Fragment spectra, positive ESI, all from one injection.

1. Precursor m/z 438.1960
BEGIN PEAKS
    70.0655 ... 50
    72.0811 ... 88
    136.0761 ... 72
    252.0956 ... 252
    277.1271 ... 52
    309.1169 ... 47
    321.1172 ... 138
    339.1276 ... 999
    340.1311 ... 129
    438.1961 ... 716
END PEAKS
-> Best ion formula, uncertain: C17H29N5NaO7+. It comes off at 1.0 min.
Annotated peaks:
- 70.0655 C4H8N+
- 72.0811 C4H10N+
- 136.0761 C8H10NO+
- 252.0956 C9H15N3NaO4+
- 309.1169 C11H18N4NaO5+
- 321.1172 C12H18N4NaO5+
- 339.1276 C12H20N4NaO6+
- 438.1961 C17H29N5NaO7+ (precursor)

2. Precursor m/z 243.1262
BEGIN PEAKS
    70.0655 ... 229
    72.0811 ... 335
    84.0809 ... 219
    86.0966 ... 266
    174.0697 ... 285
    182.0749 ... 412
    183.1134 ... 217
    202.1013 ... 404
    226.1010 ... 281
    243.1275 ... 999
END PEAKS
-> Precursor loses NH3 to 226.1010. Low-mass fragments fit 86.0966 C5H12N+, 84.0809 C5H10N+, 72.0811 C4H10N+, 70.0655 C4H8N+. Possible markers: 86.0966 (leucine or isoleucine immonium), 84.0809 (lysine or pipecolate immonium), 70.0655 (proline immonium). It comes off at 1.0 min.

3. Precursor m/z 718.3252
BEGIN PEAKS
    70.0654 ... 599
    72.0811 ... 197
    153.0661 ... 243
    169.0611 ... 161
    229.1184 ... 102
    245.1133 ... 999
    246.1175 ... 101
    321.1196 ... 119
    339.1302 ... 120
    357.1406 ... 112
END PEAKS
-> Low-mass fragments fit 169.0611 C7H9N2O3+, 153.0661 C7H9N2O2+, 72.0811 C4H10N+, 70.0654 C4H8N+. Possible markers: 70.0654 (proline immonium). It comes off at 1.0 min.

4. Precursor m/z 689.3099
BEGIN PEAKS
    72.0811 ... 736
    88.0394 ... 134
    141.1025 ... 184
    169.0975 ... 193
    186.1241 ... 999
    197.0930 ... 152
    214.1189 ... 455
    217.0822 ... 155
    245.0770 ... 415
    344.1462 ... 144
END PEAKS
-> Ranked ion formulas (unconfirmed): C26H49N4O17+ (100% of fragment height). Assuming C26H49N4O17+: assigned ions: 344.1462 C14H22N3O7+, 245.0770 C9H13N2O6+, 217.0822 C8H13N2O5+, 214.1189 C9H16N3O3+, 197.0930 C9H13N2O3+, 186.1241 C8H16N3O2+, 169.0975 C8H13N2O2+, 141.1025 C7H13N2O+, 88.0394 C3H6NO2+, 72.0811 C4H10N+. It comes off at 1.1 min.

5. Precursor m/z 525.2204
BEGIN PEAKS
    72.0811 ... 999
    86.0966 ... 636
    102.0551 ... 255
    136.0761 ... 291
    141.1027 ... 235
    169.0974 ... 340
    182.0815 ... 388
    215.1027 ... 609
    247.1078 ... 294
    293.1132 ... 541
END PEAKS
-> Low-mass fragments fit 169.0974 C8H13N2O2+, 141.1027 C7H13N2O+, 136.0761 C8H10NO+, 102.0551 C4H8NO2+, 86.0966 C5H12N+, 72.0811 C4H10N+. Possible markers: 136.0761 (tyrosine immonium), 86.0966 (leucine or isoleucine immonium). It comes off at 1.1 min.

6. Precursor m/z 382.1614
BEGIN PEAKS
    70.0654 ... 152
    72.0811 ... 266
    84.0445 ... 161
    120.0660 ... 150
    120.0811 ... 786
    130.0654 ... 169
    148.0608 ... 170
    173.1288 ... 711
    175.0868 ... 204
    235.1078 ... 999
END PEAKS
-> Tentatively Asp-Phe-Thr, CC(O)C(NC(=O)C(Cc1ccccc1)NC(=O)C(N)CC(=O)O)C(=O)O or a related isomer (C17H23N3O7, [M+H]+). Likely class: Polypeptides. It comes off at 1.2 min.
Annotated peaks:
- 70.0654 C4H8N+
- 72.0811 C4H10N+
- 84.0445 C4H6NO+
- 120.0660 C4H10NO3+
- 120.0811 C8H10N+
- 130.0654 C9H8N+
- 148.0608 C5H10NO4+
- 173.1288 C8H17N2O2+
- 175.0868 C10H11N2O+
- 235.1078 C12H15N2O3+
Possible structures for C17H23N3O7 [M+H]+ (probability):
- 0.60 Asp-Phe-Thr, CC(O)C(NC(=O)C(Cc1ccccc1)NC(=O)C(N)CC(=O)O)C(=O)O
- 0.04 Phe-Asp-Thr, CC(O)C(NC(=O)C(CC(=O)O)NC(=O)C(N)Cc1ccccc1)C(=O)O
- 0.36 something else

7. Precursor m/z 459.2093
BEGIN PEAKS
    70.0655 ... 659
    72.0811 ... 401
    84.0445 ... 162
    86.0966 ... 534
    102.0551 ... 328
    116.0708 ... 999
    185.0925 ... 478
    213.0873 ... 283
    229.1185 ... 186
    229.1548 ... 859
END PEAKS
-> C19H31N4O9+; most likely C19H30N4O9 as [M+H]+. No structure assigned. A better scan would help confirm this. It comes off at 1.2 min.
Annotated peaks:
- 70.0655 C4H8N+
- 72.0811 C4H10N+
- 84.0445 C4H6NO+
- 86.0966 C5H12N+
- 102.0551 C4H8NO2+
- 116.0708 C5H10NO2+
- 185.0925 C8H13N2O3+
- 213.0873 C9H13N2O4+
- 229.1185 C10H17N2O4+
- 229.1548 C11H21N2O3+
Possible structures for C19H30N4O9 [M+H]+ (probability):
- 0.14 CC(C)C(NC(=O)C(CCC(=O)O)NC(=O)C1CCCN1C(=O)C(N)CC(=O)O)C(=O)O (in silico)
- 0.86 something else

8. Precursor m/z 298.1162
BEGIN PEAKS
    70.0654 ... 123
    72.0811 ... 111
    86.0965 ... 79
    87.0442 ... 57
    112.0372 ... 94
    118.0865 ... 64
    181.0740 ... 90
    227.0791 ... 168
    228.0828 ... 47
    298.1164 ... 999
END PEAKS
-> C14H17N3NaO3+; most likely C14H17N3O3 as [M+Na]+. No structure assigned. It comes off at 1.3 min.
Annotated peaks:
- 70.0654 C4H8N+
- 72.0811 C4H10N+
- 86.0965 C5H12N+
- 87.0442 C4H7O2+
- 112.0372 C3H7NNaO2+
- 118.0865 C5H12NO2+
- 181.0740 C10H10N2Na+
- 227.0791 C11H12N2NaO2+
- 298.1164 C14H17N3NaO3+ (precursor)
Possible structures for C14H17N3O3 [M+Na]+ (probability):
- 0.42 Alanyl-tryptophan, CC(N)C(=O)NC(Cc1c[nH]c2ccccc12)C(=O)O
- 0.11 CNCC(=O)NC(Cc1c[nH]c2ccccc12)C(=O)O
- 0.47 something else

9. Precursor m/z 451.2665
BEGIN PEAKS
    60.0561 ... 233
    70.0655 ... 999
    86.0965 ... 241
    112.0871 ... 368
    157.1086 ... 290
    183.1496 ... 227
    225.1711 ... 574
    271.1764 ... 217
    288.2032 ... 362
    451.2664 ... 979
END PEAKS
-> C21H35N6O5+; most likely C21H34N6O5 as [M+H]+. No structure assigned. It comes off at 1.3 min.
Annotated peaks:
- 70.0655 C4H8N+
- 86.0965 C5H12N+
- 112.0871 C5H10N3+
- 157.1086 C6H13N4O+
- 183.1496 C10H19N2O+
- 225.1711 C11H21N4O+
- 271.1764 C12H23N4O3+
- 288.2032 C12H26N5O3+
- 451.2664 C21H35N6O5+ (precursor)
Possible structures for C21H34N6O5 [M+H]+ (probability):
- 0.16 arginyl-isoleucyl-tyrosine, CCC(C)C(NC(=O)C(N)CCCNC(=N)N)C(=O)NC(Cc1ccc(O)cc1)C(=O)O
- 0.09 Arg-Leu-Tyr, CC(C)CC(NC(=O)C(N)CCCN=C(N)N)C(=O)NC(Cc1ccc(O)cc1)C(=O)O
- 0.75 something else

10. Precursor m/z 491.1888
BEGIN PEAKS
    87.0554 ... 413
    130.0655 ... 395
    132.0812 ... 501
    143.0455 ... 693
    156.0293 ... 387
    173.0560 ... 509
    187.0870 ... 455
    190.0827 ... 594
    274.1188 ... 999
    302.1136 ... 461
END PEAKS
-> C21H27N6O8+; most likely C21H26N6O8 as [M+H]+. No structure assigned. It comes off at 1.3 min.
Annotated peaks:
- 87.0554 C3H7N2O+
- 130.0655 C9H8N+
- 132.0812 C9H10N+
- 143.0455 C5H7N2O3+
- 156.0293 C6H6NO4+
- 173.0560 C6H9N2O4+
- 187.0870 C11H11N2O+
- 190.0827 C6H12N3O4+
- 274.1188 C14H16N3O3+
- 302.1136 C15H16N3O4+
Possible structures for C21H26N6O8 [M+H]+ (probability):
- 0.06 NC(=O)CC(NC(=O)C(Cc1c[nH]c2ccccc12)NC(=O)C(N)CC(=O)O)C(=O)NCC(=O)O (in silico)
- 0.04 NC(=O)CC(NC(=O)C(CC(=O)O)NC(=O)C(N)Cc1c[nH]c2ccccc12)C(=O)NCC(=O)O (in silico)
- 0.90 something else

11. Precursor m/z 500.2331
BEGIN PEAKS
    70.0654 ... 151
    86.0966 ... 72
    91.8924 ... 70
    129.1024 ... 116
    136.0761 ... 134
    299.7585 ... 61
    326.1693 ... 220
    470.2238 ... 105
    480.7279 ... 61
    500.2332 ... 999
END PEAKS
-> Best ion formula, uncertain: C19H35N5NaO9+. This ion alone may not settle the call. It comes off at 1.4 min.
Annotated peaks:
- 70.0654 C4H8N+
- 86.0966 C5H12N+
- 129.1024 C6H13N2O+
- 136.0761 C8H10NO+
- 326.1693 C13H25N3NaO5+
- 470.2238 C18H33N5NaO8+
- 500.2332 C19H35N5NaO9+ (precursor)

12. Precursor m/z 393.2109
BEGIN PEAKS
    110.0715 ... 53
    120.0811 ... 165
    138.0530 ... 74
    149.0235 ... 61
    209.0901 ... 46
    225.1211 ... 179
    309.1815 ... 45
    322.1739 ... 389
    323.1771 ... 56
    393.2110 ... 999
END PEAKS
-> Best ion formula, uncertain: C17H30N4NaO5+. It comes off at 1.4 min.
Annotated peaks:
- 110.0715 C5H8N3+
- 120.0811 C8H10N+
- 138.0530 C5H9NNaO2+
- 149.0235 C8H5O3+
- 209.0901 C8H14N2NaO3+
- 225.1211 C9H18N2NaO3+
- 309.1815 C16H25N2O4+
- 322.1739 C14H25N3NaO4+
- 393.2110 C17H30N4NaO5+ (precursor)
Possible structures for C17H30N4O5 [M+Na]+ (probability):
- 0.12 Ala-Leu-Ala-Pro, CC(C)CC(NC(=O)C(C)N)C(=O)NC(C)C(=O)N1CCCC1C(=O)O
- 0.11 COC(=O)C(CC(C)C)NC(=O)CNC(=O)C1CCCN1C(=O)C(C)N (in silico)
- 0.77 something else

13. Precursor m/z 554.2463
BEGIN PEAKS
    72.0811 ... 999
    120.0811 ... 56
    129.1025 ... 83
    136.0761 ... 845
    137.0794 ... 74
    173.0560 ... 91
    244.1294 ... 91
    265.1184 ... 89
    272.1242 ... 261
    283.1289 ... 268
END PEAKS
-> Best ion formula, uncertain: C24H36N5O10+. It comes off at 1.4 min.
Annotated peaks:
- 72.0811 C4H10N+
- 120.0811 C8H10N+
- 129.1025 C6H13N2O+
- 136.0761 C8H10NO+
- 173.0560 C6H9N2O4+
- 244.1294 C10H18N3O4+
- 265.1184 C13H17N2O4+
- 272.1242 C11H18N3O5+
- 283.1289 C13H19N2O5+

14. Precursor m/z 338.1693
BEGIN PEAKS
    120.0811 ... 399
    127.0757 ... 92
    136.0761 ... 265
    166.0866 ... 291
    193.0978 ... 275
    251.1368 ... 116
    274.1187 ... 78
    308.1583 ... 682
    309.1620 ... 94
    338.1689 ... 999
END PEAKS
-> Tentatively Ser-Pro-Ile, CCC(C)C(NC(=O)C1CCCN1C(=O)C(N)CO)C(=O)O or a related isomer (C14H25N3O5, [M+Na]+). This ion alone may not settle the call. It comes off at 1.5 min.
Annotated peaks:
- 120.0811 C8H10N+
- 127.0757 C7H11O2+
- 136.0761 C8H10NO+
- 166.0866 C9H12NO2+
- 193.0978 C10H13N2O2+
- 251.1368 C11H20N2NaO3+
- 308.1583 C13H23N3NaO4+
- 338.1689 C14H25N3NaO5+ (precursor)

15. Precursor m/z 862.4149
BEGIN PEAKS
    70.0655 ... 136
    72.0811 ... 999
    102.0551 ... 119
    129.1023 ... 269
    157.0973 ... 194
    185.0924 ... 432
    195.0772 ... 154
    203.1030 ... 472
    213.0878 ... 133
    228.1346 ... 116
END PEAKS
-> Low-mass fragments fit 157.0973 C7H13N2O2+, 129.1023 C6H13N2O+, 102.0551 C4H8NO2+, 72.0811 C4H10N+, 70.0655 C4H8N+. It comes off at 1.6 min.

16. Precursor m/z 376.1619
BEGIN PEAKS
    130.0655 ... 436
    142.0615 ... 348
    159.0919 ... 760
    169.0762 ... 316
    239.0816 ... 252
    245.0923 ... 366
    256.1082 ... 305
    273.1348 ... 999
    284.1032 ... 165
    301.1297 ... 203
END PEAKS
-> Likely NC(=O)CC(N)C(=O)NC(Cc1c[nH]c2ccccc12)C(=O)NCC(=O)O or a close isomer (C17H21N5O5, [M+H]+). Likely class: Polypeptides. It comes off at 1.7 min.
Annotated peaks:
- 130.0655 C9H8N+
- 142.0615 C5H8N3O2+
- 159.0919 C10H11N2+
- 169.0762 C11H9N2+
- 239.0816 C14H11N2O2+
- 245.0923 C13H13N2O3+
- 256.1082 C14H14N3O2+
- 273.1348 C14H17N4O2+
- 284.1032 C15H14N3O3+
- 301.1297 C15H17N4O3+
Possible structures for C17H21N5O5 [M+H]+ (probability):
- 0.74 NC(=O)CC(N)C(=O)NC(Cc1c[nH]c2ccccc12)C(=O)NCC(=O)O
- 0.26 something else

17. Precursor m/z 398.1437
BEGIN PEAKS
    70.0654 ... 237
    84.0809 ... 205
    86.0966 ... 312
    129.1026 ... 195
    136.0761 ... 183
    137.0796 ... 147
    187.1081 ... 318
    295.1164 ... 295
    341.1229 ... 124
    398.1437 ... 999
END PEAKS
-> Tentatively NC(=O)CC(N)C(=O)NC(Cc1c[nH]c2ccccc12)C(=O)NCC(=O)O or a related isomer (C17H21N5O5, [M+Na]+). This ion alone may not settle the call. It comes off at 1.7 min.
Annotated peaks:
- 70.0654 C4H8N+
- 84.0809 C5H10N+
- 86.0966 C5H12N+
- 129.1026 C6H13N2O+
- 136.0761 C8H10NO+
- 137.0796 C4H10N4Na+
- 187.1081 C8H15N2O3+
- 295.1164 C14H16N4NaO2+
- 341.1229 C15H18N4NaO4+
- 398.1437 C17H21N5NaO5+ (precursor)

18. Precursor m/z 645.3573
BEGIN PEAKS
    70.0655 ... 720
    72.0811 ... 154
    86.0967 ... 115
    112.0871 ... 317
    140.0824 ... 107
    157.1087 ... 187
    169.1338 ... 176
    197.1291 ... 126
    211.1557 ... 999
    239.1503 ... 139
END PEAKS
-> Low-mass fragments fit 169.1338 C9H17N2O+, 157.1087 C6H13N4O+, 140.0824 C6H10N3O+, 112.0871 C5H10N3+, 86.0967 C5H12N+, 72.0811 C4H10N+, 70.0655 C4H8N+. Possible markers: 70.0655 (proline immonium). It comes off at 1.8 min.

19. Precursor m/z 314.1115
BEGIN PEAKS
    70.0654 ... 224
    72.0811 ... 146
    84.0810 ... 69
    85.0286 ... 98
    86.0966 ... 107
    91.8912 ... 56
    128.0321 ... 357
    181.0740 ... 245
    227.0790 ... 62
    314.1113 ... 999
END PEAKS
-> Tentatively Trp-Ser, NC(Cc1c[nH]c2ccccc12)C(=O)NC(CO)C(=O)O or a related isomer (C14H17N3O4, [M+Na]+). It comes off at 1.8 min.
Annotated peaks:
- 70.0654 C4H8N+
- 72.0811 C4H10N+
- 84.0810 C5H10N+
- 85.0286 C4H5O2+
- 86.0966 C5H12N+
- 128.0321 C3H7NNaO3+
- 181.0740 C10H10N2Na+
- 227.0790 C11H12N2NaO2+
- 314.1113 C14H17N3NaO4+ (precursor)
Possible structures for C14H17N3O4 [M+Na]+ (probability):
- 0.28 NC(CO)C(=O)NC(Cc1c[nH]c2ccccc12)C(=O)O
- 0.22 Trp-Ser, NC(Cc1c[nH]c2ccccc12)C(=O)NC(CO)C(=O)O
- 0.50 something else

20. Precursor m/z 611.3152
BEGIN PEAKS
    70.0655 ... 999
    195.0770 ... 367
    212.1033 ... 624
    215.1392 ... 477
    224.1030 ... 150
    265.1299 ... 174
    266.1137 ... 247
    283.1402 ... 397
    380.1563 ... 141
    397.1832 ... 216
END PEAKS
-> Low-mass fragments fit 70.0655 C4H8N+. Possible markers: 70.0655 (proline immonium). It comes off at 1.8 min.

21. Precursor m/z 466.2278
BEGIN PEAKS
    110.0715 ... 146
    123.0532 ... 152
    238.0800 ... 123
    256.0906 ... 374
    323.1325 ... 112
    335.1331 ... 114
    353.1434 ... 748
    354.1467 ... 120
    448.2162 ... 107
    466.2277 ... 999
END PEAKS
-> Best ion formula, uncertain: C19H33N5NaO7+. It comes off at 1.9 min.
Annotated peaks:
- 110.0715 C5H8N3+
- 123.0532 C4H8N2NaO+
- 238.0800 C8H13N3NaO4+
- 256.0906 C8H15N3NaO5+
- 323.1325 C12H20N4NaO5+
- 335.1331 C13H20N4NaO5+
- 353.1434 C13H22N4NaO6+
- 448.2162 C19H31N5NaO6+
- 466.2277 C19H33N5NaO7+ (precursor)

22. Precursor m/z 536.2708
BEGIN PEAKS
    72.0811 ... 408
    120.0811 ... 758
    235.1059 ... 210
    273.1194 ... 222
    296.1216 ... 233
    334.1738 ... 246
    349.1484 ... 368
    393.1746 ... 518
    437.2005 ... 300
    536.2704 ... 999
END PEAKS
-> C23H39N5NaO8+; most likely C23H39N5O8 as [M+Na]+. No structure assigned. This ion alone may not settle the call. It comes off at 1.9 min.
Annotated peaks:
- 72.0811 C4H10N+
- 120.0811 C8H10N+
- 235.1059 C10H16N2NaO3+
- 273.1194 C10H17N4O5+
- 296.1216 C11H19N3NaO5+
- 334.1738 C15H25N3NaO4+
- 349.1484 C14H22N4NaO5+
- 393.1746 C16H26N4NaO6+
- 437.2005 C18H30N4NaO7+
- 536.2704 C23H39N5NaO8+ (precursor)

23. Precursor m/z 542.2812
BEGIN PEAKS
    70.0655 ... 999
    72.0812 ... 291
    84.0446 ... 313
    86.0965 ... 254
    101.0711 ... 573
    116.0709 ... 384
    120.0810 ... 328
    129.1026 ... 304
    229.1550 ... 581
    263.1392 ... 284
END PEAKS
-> C22H41N5NaO9+; most likely C22H41N5O9 as [M+Na]+. No structure assigned. Likely class: Carboxylic acids and derivatives. A better scan would help confirm this. It comes off at 2.0 min.
Annotated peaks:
- 70.0655 C4H8N+
- 72.0812 C4H10N+
- 84.0446 C4H6NO+
- 86.0965 C5H12N+
- 101.0711 C4H9N2O+
- 116.0709 C5H10NO2+
- 120.0810 C8H10N+
- 129.1026 C6H13N2O+
- 229.1550 C11H21N2O3+
- 263.1392 C14H19N2O3+
Possible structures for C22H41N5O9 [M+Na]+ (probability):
- 0.11 Seryl-Threonyl-Valyl-Leucyl-Threonine, CC(C)CC(NC(=O)C(NC(=O)C(NC(=O)C(N)CO)C(C)O)C(C)C)C(=O)NC(C(=O)O)C(C)O
- 0.03 CCC(C)C(NC(=O)C(NC(=O)C(NC(=O)C(N)CO)C(C)O)C(C)C)C(=O)NC(C(=O)O)C(C)O (in silico)
- 0.86 something else

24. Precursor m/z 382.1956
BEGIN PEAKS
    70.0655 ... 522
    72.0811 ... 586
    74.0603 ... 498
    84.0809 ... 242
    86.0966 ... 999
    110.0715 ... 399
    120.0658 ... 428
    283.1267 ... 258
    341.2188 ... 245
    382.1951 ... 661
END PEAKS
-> Tentatively Glu-Ile-Val, CCC(C)C(NC(=O)C(N)CCC(=O)O)C(=O)NC(C(=O)O)C(C)C or a related isomer (C16H29N3O6, [M+Na]+). This ion alone may not settle the call. It comes off at 2.0 min.
Annotated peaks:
- 70.0655 C4H8N+
- 72.0811 C4H10N+
- 74.0603 C3H8NO+
- 84.0809 C5H10N+
- 86.0966 C5H12N+
- 110.0715 C5H8N3+
- 120.0658 C4H10NO3+
- 283.1267 C11H20N2NaO5+
- 382.1951 C16H29N3NaO6+ (precursor)

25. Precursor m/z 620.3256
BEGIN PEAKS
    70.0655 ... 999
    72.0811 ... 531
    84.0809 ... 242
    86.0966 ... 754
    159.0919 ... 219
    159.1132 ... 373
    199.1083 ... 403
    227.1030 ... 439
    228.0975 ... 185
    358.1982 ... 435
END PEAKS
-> C25H46N7O11+; most likely C25H45N7O11 as [M+H]+. No structure assigned. A better scan would help confirm this. It comes off at 2.0 min.
Annotated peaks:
- 70.0655 C4H8N+
- 72.0811 C4H10N+
- 84.0809 C5H10N+
- 86.0966 C5H12N+
- 159.0919 C10H11N2+
- 159.1132 C7H15N2O2+
- 199.1083 C9H15N2O3+
- 227.1030 C10H15N2O4+
- 228.0975 C9H14N3O4+
- 358.1982 C16H28N3O6+

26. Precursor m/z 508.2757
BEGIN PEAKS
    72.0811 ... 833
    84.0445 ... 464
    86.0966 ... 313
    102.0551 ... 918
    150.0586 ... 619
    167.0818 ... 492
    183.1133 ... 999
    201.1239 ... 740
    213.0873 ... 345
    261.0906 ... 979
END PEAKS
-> C22H39N5NaO7+; most likely C22H39N5O7 as [M+Na]+. No structure assigned. This ion alone may not settle the call. It comes off at 2.0 min.
Annotated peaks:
- 72.0811 C4H10N+
- 84.0445 C4H6NO+
- 86.0966 C5H12N+
- 102.0551 C4H8NO2+
- 167.0818 C8H11N2O2+
- 183.1133 C9H15N2O2+
- 201.1239 C9H17N2O3+
- 213.0873 C9H13N2O4+
- 261.0906 C18H13O2+

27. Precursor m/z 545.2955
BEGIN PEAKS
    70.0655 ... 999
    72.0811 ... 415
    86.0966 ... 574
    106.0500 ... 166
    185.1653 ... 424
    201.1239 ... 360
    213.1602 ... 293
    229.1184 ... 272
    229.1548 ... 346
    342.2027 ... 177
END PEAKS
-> Low-mass fragments fit 106.0500 C3H8NO3+, 86.0966 C5H12N+, 72.0811 C4H10N+, 70.0655 C4H8N+. Possible markers: 86.0966 (leucine or isoleucine immonium), 70.0655 (proline immonium). It comes off at 2.2 min.

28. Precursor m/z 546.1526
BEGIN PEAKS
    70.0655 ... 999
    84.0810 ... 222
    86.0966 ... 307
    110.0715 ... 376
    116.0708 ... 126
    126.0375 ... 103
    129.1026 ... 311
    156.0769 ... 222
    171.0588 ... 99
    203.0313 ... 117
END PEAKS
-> Low-mass fragments fit 156.0769 C6H10N3O2+, 129.1026 C6H13N2O+, 116.0708 C5H10NO2+, 110.0715 C5H8N3+, 86.0966 C5H12N+, 84.0810 C5H10N+, 70.0655 C4H8N+. Possible markers: 110.0715 (histidine immonium), 86.0966 (leucine or isoleucine immonium), 84.0810 (lysine or pipecolate immonium). It comes off at 2.2 min.

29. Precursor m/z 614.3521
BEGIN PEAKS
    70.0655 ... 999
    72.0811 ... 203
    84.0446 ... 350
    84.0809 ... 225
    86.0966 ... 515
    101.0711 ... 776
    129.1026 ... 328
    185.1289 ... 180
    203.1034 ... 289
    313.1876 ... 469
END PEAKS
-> Best ion formula, uncertain: C27H48N7O9+. This ion alone may not settle the call. It comes off at 2.2 min.
Annotated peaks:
- 70.0655 C4H8N+
- 72.0811 C4H10N+
- 84.0446 C4H6NO+
- 84.0809 C5H10N+
- 86.0966 C5H12N+
- 101.0711 C4H9N2O+
- 129.1026 C6H13N2O+
- 185.1289 C9H17N2O2+
- 313.1876 C14H25N4O4+

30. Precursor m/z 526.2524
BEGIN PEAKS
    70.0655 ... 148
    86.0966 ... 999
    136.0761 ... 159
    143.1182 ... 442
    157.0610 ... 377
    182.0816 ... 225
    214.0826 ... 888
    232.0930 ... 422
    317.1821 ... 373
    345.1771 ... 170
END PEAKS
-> Low-mass fragments fit 157.0610 C6H9N2O3+, 143.1182 C7H15N2O+, 136.0761 C8H10NO+, 86.0966 C5H12N+, 70.0655 C4H8N+. Possible markers: 136.0761 (tyrosine immonium), 86.0966 (leucine or isoleucine immonium). It comes off at 2.2 min.

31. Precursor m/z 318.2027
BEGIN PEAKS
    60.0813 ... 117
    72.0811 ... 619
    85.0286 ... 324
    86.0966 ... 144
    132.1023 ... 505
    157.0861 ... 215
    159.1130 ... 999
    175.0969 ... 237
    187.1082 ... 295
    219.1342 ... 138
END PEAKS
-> Best ion formula, uncertain: C14H28N3O5+. It comes off at 2.3 min.
Annotated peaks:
- 60.0813 C3H10N+
- 72.0811 C4H10N+
- 85.0286 C4H5O2+
- 86.0966 C5H12N+
- 132.1023 C6H14NO2+
- 157.0861 C8H13O3+
- 159.1130 C7H15N2O2+
- 175.0969 C8H15O4+
- 187.1082 C8H15N2O3+
- 219.1342 C9H19N2O4+
Possible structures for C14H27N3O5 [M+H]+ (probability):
- 0.14 Ser-Val-Ile, CCC(C)C(NC(=O)C(NC(=O)C(N)CO)C(C)C)C(=O)O
- 0.11 Ser-Val-Leu, CC(C)CC(NC(=O)C(NC(=O)C(N)CO)C(C)C)C(=O)O
- 0.10 Val-Ser-Leu, CC(C)CC(NC(=O)C(CO)NC(=O)C(N)C(C)C)C(=O)O
- 0.10 Val-Ser-Ile, CCC(C)C(NC(=O)C(CO)NC(=O)C(N)C(C)C)C(=O)O
- 0.55 something else

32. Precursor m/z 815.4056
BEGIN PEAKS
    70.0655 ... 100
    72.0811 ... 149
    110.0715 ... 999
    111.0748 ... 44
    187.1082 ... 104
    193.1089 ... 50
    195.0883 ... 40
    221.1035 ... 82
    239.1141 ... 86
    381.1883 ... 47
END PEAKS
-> Low-mass fragments fit 110.0715 C5H8N3+, 72.0811 C4H10N+, 70.0655 C4H8N+. Possible markers: 110.0715 (histidine immonium). It comes off at 2.3 min.

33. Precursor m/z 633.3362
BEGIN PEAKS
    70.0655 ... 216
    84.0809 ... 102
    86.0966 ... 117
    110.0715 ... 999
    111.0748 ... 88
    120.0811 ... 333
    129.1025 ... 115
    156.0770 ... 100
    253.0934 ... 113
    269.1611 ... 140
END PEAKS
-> Low-mass fragments fit 156.0770 C6H10N3O2+, 129.1025 C6H13N2O+, 120.0811 C8H10N+, 110.0715 C5H8N3+, 86.0966 C5H12N+, 84.0809 C5H10N+, 70.0655 C4H8N+. Possible markers: 120.0811 (phenylalanine immonium), 110.0715 (histidine immonium), 70.0655 (proline immonium). It comes off at 2.4 min.

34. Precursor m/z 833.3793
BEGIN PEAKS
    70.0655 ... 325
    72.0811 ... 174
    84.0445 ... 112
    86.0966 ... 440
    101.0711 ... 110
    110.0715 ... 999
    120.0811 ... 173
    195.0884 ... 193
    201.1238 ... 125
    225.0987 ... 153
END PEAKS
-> Low-mass fragments fit 120.0811 C8H10N+, 110.0715 C5H8N3+, 101.0711 C4H9N2O+, 86.0966 C5H12N+, 84.0445 C4H6NO+, 72.0811 C4H10N+, 70.0655 C4H8N+. Possible markers: 120.0811 (phenylalanine immonium), 110.0715 (histidine immonium), 86.0966 (leucine or isoleucine immonium). It comes off at 2.4 min.

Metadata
Source: Homo sapiens
MS platform: Q Exactive
Preparation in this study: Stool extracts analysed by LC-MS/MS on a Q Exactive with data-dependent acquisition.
Study design: The design supports comparisons over treatment time and between disease groups.
Time: week 1
Clinical group: Crohn's disease
Material: feces
Data set: Untargeted Metabolomics Samples UCSD
Keywords: untargeted metabolomics, LCMS
MassIVE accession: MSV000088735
